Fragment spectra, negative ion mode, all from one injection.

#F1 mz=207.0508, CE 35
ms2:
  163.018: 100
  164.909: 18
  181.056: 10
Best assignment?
Tentative composition C7H11O7-. Another ion of the same compound would help confirm this. Much of the strong signal is not assigned to this ion. Retention 5.4 min.

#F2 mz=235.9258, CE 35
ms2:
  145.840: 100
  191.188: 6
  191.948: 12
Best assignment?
Likely inorganic or metal-containing ion. Retention 5.7 min.

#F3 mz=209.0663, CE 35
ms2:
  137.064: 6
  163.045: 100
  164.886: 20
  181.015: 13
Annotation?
Composition C7H13O7-; not identified further. Another ion of the same compound would help confirm this. Much of the strong signal is not assigned to this ion. The spectrum may be mixed. Retention 5.5 min.

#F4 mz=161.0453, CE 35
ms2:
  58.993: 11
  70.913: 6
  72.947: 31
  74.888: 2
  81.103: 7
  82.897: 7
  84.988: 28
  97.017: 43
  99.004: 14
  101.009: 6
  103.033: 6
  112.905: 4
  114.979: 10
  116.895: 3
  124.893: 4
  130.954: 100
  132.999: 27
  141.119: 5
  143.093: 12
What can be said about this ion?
Tentative composition C6H9O5-. Much of the strong signal is not assigned to this ion. Retention 5.5 min.

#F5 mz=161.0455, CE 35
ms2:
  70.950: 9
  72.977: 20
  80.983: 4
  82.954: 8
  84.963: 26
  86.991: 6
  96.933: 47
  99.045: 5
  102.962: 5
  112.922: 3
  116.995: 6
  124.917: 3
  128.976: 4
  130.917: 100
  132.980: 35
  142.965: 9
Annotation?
Tentative composition C6H9O5-. Much of the strong signal is not assigned to this ion. The spectrum may be mixed. Retention 5.5 min.

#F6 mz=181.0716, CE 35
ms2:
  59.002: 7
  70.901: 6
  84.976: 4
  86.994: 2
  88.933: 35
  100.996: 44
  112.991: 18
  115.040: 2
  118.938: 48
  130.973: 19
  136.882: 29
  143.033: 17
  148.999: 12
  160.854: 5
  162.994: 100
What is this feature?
Tentative composition C6H13O6-. Much of the strong signal is not assigned to this ion. The spectrum may be mixed. Retention 5.7 min.

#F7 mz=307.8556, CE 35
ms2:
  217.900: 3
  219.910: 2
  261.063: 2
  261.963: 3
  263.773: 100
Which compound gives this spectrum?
Likely inorganic or metal-containing ion. Retention 5.8 min.

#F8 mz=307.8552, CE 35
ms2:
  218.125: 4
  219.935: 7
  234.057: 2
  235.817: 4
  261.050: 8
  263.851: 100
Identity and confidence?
Likely inorganic or metal-containing ion. Retention 5.4 min.

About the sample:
Listed for the study as a whole: Petroselinum crispum, blank sample
Acquired on: LTQ-FT (Thermo Fisher Scientific)
Sample: organism: Petroselinum crispum; tissue: root; treatment: cultivation shelf grown, 15N labeled
Title: LC-MS analysis of parsley
